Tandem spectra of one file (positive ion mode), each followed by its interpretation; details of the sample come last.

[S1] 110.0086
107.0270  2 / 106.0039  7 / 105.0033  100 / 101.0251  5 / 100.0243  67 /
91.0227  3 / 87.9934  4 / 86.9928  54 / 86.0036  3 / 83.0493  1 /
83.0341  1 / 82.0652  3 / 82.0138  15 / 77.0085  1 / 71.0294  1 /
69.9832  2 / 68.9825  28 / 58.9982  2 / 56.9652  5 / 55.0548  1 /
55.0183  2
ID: Reads as magnesium adduct ion (MgC3H4NO2+). Retention 0.3 min.

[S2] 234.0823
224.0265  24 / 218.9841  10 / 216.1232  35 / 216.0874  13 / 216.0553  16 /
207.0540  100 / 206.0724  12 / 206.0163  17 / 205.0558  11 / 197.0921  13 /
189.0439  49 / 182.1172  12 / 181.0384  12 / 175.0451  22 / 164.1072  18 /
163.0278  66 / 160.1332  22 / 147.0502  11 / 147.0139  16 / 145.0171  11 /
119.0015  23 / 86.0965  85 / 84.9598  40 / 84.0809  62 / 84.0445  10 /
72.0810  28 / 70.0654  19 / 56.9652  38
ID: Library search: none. No formula scored well. Retention 0.3 min.

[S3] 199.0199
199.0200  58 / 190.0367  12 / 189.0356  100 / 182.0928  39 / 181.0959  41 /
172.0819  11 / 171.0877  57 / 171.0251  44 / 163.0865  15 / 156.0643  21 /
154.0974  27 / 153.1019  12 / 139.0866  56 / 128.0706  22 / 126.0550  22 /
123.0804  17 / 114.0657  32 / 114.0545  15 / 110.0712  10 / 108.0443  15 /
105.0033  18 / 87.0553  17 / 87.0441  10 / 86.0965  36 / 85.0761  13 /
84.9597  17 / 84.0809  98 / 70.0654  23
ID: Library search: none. No formula scored well. Neutral losses: CO to 171.0251. By mass alone: 87.0441 C4H7O2+. Retention 0.4 min.

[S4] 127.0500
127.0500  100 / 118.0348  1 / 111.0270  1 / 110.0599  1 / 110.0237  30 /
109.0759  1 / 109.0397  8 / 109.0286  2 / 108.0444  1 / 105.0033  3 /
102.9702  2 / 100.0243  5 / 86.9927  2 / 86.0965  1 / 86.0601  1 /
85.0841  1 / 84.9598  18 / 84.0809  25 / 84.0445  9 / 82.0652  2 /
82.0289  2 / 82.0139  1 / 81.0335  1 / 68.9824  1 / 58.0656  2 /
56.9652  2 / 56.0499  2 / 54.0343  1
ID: [M+H]+ of C5H6N2O2; probably Thymine, Cc1cnc(O)nc1O or a near isomer. Retention 0.4 min.

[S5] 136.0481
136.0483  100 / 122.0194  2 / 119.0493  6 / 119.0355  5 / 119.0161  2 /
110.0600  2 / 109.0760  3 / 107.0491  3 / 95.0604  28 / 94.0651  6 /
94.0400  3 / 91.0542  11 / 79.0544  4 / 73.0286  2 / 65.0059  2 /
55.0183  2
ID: Ion formula C4H7N3NaO+; adduct and structure open. Another ion of the same compound would help confirm this. Retention 0.3 min.

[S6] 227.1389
227.1387  100 <C11H19N2O3+ (precursor)> / 216.9907  11 / 213.0353  3 / 209.1283  21 <C11H17N2O2+ (loss of H2O)> / 209.0898  4 /
203.0512  5 / 191.1176  5 <C11H15N2O+ (loss of 2 H2O)> / 181.1330  4 <C10H17N2O+ (loss of CH2O2)> / 179.1181  3 <C10H15N2O+ (loss of CH4O2)> / 169.1334  6 <C9H17N2O+ (loss of C2H2O2)> /
167.0819  3 <C8H11N2O2+ (loss of C3H8O)> / 163.0969  6 / 156.0767  8 / 153.1020  3 <C8H13N2O+ (loss of C3H6O2)> / 149.1074  9 <C9H13N2+ (loss of C2H6O3)> /
142.0862  3 <C7H12NO2+ (loss of C4H7NO)> / 135.0916  4 <C8H11N2+ (loss of C3H8O3)> / 126.0549  4 <C6H8NO2+> / 116.0706  11 <C5H10NO2+> / 110.0713  13 /
103.0389  5 <C4H7O3+> / 100.0756  6 <C5H10NO+> / 87.0441  6 <C4H7O2+> / 86.0966  4 <C5H12N+> / 84.0809  14 <C5H10N+> /
84.0445  7 <C4H6NO+> / 72.0811  7 <C4H10N+> / 70.0654  11 <C4H8N+>
ID: Likely formula C11H18N2O3 ([M+H]+, ion C11H19N2O3+). Retention 0.4 min.

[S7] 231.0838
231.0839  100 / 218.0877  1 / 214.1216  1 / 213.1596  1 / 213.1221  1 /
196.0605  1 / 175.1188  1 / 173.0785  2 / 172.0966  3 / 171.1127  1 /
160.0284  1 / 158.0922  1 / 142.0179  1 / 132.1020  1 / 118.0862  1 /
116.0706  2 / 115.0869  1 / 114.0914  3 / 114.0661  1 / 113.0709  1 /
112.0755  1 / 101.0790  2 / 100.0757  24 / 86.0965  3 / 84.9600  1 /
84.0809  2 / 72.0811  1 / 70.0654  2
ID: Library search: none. Formula candidates: C6H11N6O4+ 0.10. By mass alone: 114.0661 C4H8N3O+, 100.0757 C5H10NO+, 84.0809 C5H10N+, 70.0654 C4H8N+. Retention 0.3 min.

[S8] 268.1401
152.0566  10 <C5H6N5O+> / 138.0500  2 / 137.0457  100 <C5H5N4O+> / 136.0617  24 <C5H6N5+> / 132.1019  17 <C6H14NO2+> /
118.0861  9 <C5H12NO2+> / 86.0965  19 <C5H12N+> / 72.0810  7 <C4H10N+>
ID: Likely formula C11H17N5O3 ([M+H]+, ion C11H18N5O3+). Class: Carboxylic acids and derivatives. Retention 0.4 min.

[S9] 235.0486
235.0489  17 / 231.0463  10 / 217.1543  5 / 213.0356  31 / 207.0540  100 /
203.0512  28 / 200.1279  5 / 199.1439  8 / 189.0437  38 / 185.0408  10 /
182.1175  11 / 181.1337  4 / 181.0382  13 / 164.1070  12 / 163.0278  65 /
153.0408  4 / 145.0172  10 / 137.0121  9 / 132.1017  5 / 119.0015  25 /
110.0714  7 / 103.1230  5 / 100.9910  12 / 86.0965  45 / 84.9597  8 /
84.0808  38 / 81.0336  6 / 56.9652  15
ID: Reads as metal adduct ion. This scan alone may not settle the call. Retention 0.4 min.

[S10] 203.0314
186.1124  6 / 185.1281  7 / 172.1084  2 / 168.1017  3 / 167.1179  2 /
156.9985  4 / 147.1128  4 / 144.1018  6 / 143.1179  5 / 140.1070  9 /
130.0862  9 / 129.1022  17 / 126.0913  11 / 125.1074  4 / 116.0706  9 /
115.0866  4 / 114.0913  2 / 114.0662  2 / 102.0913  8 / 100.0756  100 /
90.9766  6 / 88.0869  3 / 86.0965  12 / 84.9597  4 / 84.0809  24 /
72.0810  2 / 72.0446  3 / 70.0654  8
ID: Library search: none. No formula scored well. By mass alone: 70.0654 C4H8N+. Retention 0.3 min.

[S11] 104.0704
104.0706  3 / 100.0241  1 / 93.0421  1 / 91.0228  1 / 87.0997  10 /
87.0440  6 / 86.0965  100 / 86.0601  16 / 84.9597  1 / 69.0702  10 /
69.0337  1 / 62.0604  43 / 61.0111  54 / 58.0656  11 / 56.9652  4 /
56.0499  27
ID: Ion formula C4H10NO2+; adduct and structure open. This scan alone may not settle the call. Much of the strong signal is not assigned to this ion. Retention 0.3 min.

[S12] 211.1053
211.1056  100 <C8H16N2NaO3+ (precursor)> / 201.0192  7 / 195.1124  11 / 194.0926  5 / 194.0769  7 /
194.0424  7 / 193.0961  9 / 166.0974  11 / 166.0843  52 <C7H13NNaO2+ (loss of CH3NO)> / 156.0768  9 /
151.0841  14 <C6H12N2NaO+ (loss of C2H4O2)> / 150.0890  49 <C7H13NNaO+ (loss of CH3NO2)> / 149.1072  11 / 132.1017  6 <C6H14NO2+ (loss of C2H2NNaO)> / 126.0551  6 <C6H8NO2+ (loss of C2H8NNaO)> /
124.0869  9 / 114.0662  11 / 110.0713  17 / 110.0601  6 <C6H8NO+> / 109.0760  6 <C6H9N2+> /
99.0916  11 <C5H11N2+> / 95.0602  5 <C5H7N2+> / 87.0441  7 <C4H7O2+> / 86.0965  17 <C5H12N+> / 84.9598  8 /
84.0808  4 <C5H10N+> / 70.0654  7 <C4H8N+> / 62.0605  5 <C2H8NO+>
ID: Likely formula C8H16N2O3 ([M+Na]+, ion C8H16N2NaO3+). Class: Carboxylic acids and derivatives. Retention 0.3 min.
Structure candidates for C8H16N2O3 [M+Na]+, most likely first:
- N-alpha-acetyllysine, CC(=O)NC(CCCCN)C(=O)O (35%)
- none of these (65%)

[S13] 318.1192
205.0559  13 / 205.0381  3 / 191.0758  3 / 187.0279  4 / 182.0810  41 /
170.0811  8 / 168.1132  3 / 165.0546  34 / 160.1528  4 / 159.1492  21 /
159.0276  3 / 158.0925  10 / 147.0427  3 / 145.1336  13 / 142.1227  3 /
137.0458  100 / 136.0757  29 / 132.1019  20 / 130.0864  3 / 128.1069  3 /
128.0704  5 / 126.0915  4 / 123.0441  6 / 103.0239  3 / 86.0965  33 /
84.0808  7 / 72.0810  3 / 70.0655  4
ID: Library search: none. Formula candidates: C14H24NO3S2+ 0.25; C14H16N5O4+ 0.09. By mass alone: 170.0811 C8H12NO3+, 158.0925 C6H12N3O2+, 137.0458 C5H5N4O+, 136.0757 C8H10NO+, 132.1019 C6H14NO2+, 123.0441 C7H7O2+, 86.0965 C5H12N+, 84.0808 C5H10N+. Often a marker: 136.0757 (tyrosine immonium), 86.0965 (leucine or isoleucine immonium); isomers are possible. Retention 0.4 min.

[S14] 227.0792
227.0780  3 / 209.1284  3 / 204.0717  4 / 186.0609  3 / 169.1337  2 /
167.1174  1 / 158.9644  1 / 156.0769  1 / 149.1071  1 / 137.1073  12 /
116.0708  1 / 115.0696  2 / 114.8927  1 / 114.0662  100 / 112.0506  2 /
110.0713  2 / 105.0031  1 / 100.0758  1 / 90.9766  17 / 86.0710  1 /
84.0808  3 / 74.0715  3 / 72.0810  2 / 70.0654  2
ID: Ion formula C8H16KN2O3+; adduct and structure open. Another ion of the same compound would help confirm this. Retention 0.3 min.

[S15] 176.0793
176.0795  61 <C7H11N3NaO+ (precursor)> / 165.0607  7 / 159.0764  81 <C7H10N3Na+•> / 158.1177  14 / 158.0811  16 /
157.1336  16 / 149.0122  16 / 147.0502  17 / 140.1070  31 / 140.0705  7 /
132.0208  7 / 130.1226  20 / 130.0974  7 / 130.0862  18 / 118.0861  7 /
116.0706  52 / 115.0866  29 / 114.0550  13 / 113.0710  60 <C5H9N2O+ (loss of C2H2NNa)> / 112.0757  48 <C6H10NO+ (loss of CHN2Na)> /
103.0240  11 / 102.0913  17 / 101.0598  6 / 98.0600  21 <C5H8NO+ (loss of C2H3N2Na)> / 87.0441  17 /
84.0809  39 <C5H10N+ (loss of C2HN2NaO)> / 70.0654  100 <C4H8N+> / 60.0560  16
ID: Likely formula C7H11N3O ([M+Na]+, ion C7H11N3NaO+). Another ion of the same compound would help confirm this. Retention 0.3 min.

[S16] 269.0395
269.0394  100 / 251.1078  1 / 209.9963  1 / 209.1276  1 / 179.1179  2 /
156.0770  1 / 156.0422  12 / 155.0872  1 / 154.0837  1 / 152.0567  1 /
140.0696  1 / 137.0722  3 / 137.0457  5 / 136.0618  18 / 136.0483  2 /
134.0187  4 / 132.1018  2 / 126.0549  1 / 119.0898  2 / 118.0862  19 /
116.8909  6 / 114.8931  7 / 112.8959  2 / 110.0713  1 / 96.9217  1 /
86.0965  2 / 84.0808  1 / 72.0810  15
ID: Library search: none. No formula scored well. By mass alone: 137.0457 C5H5N4O+. Retention 0.3 min.

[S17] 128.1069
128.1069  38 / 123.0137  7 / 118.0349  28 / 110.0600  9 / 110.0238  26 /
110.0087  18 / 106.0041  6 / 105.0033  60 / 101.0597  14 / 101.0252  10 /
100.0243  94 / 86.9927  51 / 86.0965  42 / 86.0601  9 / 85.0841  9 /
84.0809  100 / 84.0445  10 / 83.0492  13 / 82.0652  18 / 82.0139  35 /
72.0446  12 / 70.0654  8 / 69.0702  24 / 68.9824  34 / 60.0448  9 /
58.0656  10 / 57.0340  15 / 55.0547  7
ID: Ion formula C7H14NO+; adduct and structure open. This scan alone may not settle the call. Retention 0.4 min.

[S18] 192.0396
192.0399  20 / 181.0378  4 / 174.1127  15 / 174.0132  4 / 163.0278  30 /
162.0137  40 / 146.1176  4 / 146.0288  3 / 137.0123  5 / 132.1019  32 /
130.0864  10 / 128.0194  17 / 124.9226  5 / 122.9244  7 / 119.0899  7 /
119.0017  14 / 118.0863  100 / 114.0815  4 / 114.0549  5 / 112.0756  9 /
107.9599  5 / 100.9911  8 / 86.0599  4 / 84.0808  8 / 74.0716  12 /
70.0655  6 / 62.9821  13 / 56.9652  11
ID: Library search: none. No formula scored well. By mass alone: 114.0549 C5H8NO2+. Retention 0.3 min.

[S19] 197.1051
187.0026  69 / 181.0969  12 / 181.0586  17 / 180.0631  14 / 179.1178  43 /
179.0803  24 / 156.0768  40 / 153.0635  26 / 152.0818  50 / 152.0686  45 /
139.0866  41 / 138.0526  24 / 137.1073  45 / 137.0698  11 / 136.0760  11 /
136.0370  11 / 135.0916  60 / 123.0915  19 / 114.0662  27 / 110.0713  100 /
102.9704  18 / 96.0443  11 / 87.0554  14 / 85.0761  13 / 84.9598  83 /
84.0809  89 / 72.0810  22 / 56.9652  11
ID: Tentative composition C8H18KN2O+. Another ion of the same compound would help confirm this. Much of the strong signal is not assigned to this ion. Retention 0.3 min.

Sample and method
Organism: Homo sapiens
MS platform: Q Exactive
Study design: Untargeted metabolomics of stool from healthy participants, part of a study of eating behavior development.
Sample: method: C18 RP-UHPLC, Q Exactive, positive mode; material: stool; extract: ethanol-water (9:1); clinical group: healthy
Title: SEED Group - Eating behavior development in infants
Tags: Metabolomics
